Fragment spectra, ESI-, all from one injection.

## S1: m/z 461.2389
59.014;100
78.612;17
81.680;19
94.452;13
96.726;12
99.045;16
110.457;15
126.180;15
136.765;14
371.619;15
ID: Ion formula probably C22H37O10-. The spectrum may be mixed. Elutes at 16.8 min. CE 30.

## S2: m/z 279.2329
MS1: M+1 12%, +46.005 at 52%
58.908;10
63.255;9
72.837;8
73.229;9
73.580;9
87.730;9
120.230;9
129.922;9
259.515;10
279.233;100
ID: Ion formula probably C18H31O2-. This scan alone may not settle the call. Elutes at 16.8 min. CE 30.

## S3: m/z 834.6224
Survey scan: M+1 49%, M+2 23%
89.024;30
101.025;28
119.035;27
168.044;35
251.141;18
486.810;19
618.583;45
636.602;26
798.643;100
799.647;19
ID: Ion formula probably C46H89ClNO9-. Elutes at 16.8 min. CE 30.

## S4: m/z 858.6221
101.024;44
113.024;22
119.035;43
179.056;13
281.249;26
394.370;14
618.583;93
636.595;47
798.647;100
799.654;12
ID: Ion formula probably C47H89NO10P-. The call may need more than this one scan. The spectrum may be mixed. Elutes at 16.8 min. CE 30.
Annotated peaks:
- 101.024 C4H5O3-
- 113.024 C5H5O3-
- 119.035 C4H7O4-
- 179.056 C6H11O6-
- 281.249 C18H33O2-
- 394.370 C25H48NO2-
- 618.583 C40H76NO3-
- 636.595 C40H78NO4-

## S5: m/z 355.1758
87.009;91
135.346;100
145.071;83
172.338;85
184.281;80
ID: Ion formula probably C18H27O7-. This scan alone may not settle the call. The spectrum may be mixed. Elutes at 16.8 min. CE 30.

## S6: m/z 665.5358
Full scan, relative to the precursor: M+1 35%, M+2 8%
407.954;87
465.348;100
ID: Reads as inorganic or metal-containing ion. This scan alone may not settle the call. Elutes at 16.8 min. CE 30.

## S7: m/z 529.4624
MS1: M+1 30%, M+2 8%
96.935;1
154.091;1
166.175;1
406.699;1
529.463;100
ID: Ion formula probably C35H61O3-. This scan alone may not settle the call. Elutes at 16.8 min. CE 30.

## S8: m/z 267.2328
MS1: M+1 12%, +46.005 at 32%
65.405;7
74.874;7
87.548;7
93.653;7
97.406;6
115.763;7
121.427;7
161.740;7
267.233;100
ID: Composition C17H31O2-; not identified further. This scan alone may not settle the call. Elutes at 16.8 min. CE 30.

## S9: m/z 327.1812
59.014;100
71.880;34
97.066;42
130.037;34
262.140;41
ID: Ion formula probably C17H27O6-. The spectrum may be mixed. Elutes at 16.8 min. CE 30.
Annotated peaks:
- 59.014 C2H3O2-
- 97.066 C6H9O-

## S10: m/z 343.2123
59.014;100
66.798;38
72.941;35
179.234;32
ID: Composition C18H31O6-; not identified further. This scan alone may not settle the call. The spectrum may be mixed. Elutes at 16.8 min. CE 30.

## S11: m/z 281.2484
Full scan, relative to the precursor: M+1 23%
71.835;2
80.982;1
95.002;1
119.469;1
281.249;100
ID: Composition C18H33O2-; not identified further. Possibly formed in the source. Elutes at 16.8 min. CE 30.

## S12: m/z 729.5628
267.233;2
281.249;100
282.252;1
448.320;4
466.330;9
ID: Probably PE O-36:2, C41H80NO7P, as [M-H]-. What was isolated is the M+1 isotope of that ion. Elutes at 16.9 min. CE 30.

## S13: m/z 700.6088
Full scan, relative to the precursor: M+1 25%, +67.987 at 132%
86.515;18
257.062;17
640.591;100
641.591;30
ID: Composition C41H82NO7-; not identified further. Elutes at 16.9 min. CE 30.

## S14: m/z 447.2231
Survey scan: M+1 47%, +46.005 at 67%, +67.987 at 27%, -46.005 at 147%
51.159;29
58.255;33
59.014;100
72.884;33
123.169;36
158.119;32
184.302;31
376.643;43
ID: Ion formula probably C21H35O10-. Much of the strong signal is not assigned to this ion. Elutes at 16.9 min. CE 30.

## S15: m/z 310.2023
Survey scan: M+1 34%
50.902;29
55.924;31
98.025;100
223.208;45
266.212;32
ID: Ion formula probably C17H28NO4-. Elutes at 16.9 min. CE 30.
Annotated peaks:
- 98.025 C4H4NO2-
- 223.208 C15H27O- loss of C2HNO3
- 266.212 C16H28NO2- loss of CO2

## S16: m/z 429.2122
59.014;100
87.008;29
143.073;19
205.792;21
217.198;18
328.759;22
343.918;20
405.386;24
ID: Ion formula probably C21H33O9-. This scan alone may not settle the call. The spectrum may be mixed. Elutes at 16.9 min. CE 30.
Annotated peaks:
- 59.014 C2H3O2-
- 87.008 C3H3O3-

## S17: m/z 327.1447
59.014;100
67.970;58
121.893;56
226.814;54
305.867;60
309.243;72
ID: Ion formula probably C16H23O7-. This scan alone may not settle the call. The spectrum may be mixed. Elutes at 16.9 min. CE 30.

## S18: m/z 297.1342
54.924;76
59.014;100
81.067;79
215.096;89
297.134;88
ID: Ion formula probably C15H21O6-. This scan alone may not settle the call. The spectrum may be mixed. Elutes at 16.9 min. CE 30.

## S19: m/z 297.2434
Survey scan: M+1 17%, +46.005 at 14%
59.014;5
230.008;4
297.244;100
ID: Ion formula probably C18H33O3-. This scan alone may not settle the call. Elutes at 16.9 min. CE 30.
Annotated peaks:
- 59.014 C2H3O2-
- 297.244 C18H33O3- precursor

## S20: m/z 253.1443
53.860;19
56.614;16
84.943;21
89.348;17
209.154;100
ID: Composition C14H21O4-; not identified further. The spectrum may be mixed. Elutes at 16.9 min. CE 30.
Structure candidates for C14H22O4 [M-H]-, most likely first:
- C=C1C(=O)OC(CCCCCCCC)C1C(=O)O, p=12%
- none of these, p=88%
Annotated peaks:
- 209.154 C13H21O2- loss of CO2

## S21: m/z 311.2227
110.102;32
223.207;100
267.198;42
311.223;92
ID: Ion formula probably C18H31O4-. The spectrum may be mixed. Elutes at 16.9 min. CE 30.
Annotated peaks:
- 223.207 C15H27O- loss of C3H4O3
- 311.223 C18H31O4- precursor

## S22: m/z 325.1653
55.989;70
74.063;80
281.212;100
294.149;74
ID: Composition C17H25O6-; not identified further. Another ion of the same compound would help confirm this. The spectrum may be mixed. Elutes at 16.9 min. CE 30.

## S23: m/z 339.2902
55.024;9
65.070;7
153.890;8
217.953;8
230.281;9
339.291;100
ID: Ion formula probably C21H39O3-. This scan alone may not settle the call. The spectrum may be mixed. Elutes at 16.9 min. CE 30.

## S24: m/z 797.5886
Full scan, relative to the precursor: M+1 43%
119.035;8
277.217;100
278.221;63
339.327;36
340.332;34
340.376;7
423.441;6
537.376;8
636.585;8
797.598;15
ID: Probably PE 40:3, C45H84NO8P, as [M-H]-. What was isolated is the M+1 isotope of that ion. Elutes at 16.9 min. CE 30.

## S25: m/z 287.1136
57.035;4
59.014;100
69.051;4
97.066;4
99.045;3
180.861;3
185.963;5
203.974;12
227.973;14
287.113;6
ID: Ion formula probably C13H19O7-. The spectrum may be mixed. Elutes at 16.9 min. CE 30.
Annotated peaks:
- 59.014 C2H3O2-
- 287.113 C13H19O7- precursor

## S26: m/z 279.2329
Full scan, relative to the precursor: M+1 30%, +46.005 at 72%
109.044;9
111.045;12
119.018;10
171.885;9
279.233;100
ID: Ion formula probably C18H31O2-. Possibly formed in the source. Elutes at 16.9 min. CE 30.

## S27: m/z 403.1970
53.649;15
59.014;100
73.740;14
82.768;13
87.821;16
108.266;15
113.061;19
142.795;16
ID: Ion formula probably C19H31O9-. The spectrum may be mixed. Elutes at 16.9 min. CE 30.
Annotated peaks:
- 59.014 C2H3O2-
- 113.061 C6H9O2-

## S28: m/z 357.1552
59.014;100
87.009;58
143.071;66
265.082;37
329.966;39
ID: Composition C17H25O8-; not identified further. This scan alone may not settle the call. The spectrum may be mixed. Elutes at 16.9 min. CE 30.
Annotated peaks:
- 59.014 C2H3O2-
- 87.009 C3H3O3-
- 143.071 C7H11O3-

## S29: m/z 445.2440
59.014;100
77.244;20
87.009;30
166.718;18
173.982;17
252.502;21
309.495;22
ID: Ion formula probably C22H37O9-. This scan alone may not settle the call. The spectrum may be mixed. Elutes at 16.9 min. CE 30.
Annotated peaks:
- 59.014 C2H3O2-
- 87.009 C3H3O3-

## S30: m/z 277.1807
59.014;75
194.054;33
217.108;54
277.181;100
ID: Ion formula probably C17H25O3-. The spectrum may be mixed. Elutes at 16.9 min. CE 30.

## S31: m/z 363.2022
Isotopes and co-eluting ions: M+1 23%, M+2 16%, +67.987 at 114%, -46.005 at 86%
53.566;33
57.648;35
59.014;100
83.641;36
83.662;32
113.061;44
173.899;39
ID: Ion formula probably C17H31O8-. Much of the strong signal is not assigned to this ion. Elutes at 16.9 min. CE 30.

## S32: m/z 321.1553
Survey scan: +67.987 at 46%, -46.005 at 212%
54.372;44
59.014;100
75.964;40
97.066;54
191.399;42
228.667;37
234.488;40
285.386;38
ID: Ion formula probably C14H25O8-. Much of the strong signal is not assigned to this ion. Elutes at 16.9 min. CE 30.

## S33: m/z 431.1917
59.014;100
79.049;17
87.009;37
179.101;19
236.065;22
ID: Ion formula probably C20H31O10-. The spectrum may be mixed. Elutes at 16.9 min. CE 30.
Annotated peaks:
- 59.014 C2H3O2-
- 87.009 C3H3O3-

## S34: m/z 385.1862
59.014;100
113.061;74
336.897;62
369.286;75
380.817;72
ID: Ion formula probably C19H29O8-. The spectrum may be mixed. Elutes at 16.9 min. CE 30.

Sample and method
Organism or sample type: Caenorhabditis elegans
Mass spectrometer: Thermo Orbitrap ID-X Tribrid
Time: day 1 adult
Medium: NGM plates with OP50, 51 mM NaCl
Material: whole worms (day 1 adults)
Genotype: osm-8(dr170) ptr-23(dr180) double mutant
Method: negative mode lipidomics, C18
Sample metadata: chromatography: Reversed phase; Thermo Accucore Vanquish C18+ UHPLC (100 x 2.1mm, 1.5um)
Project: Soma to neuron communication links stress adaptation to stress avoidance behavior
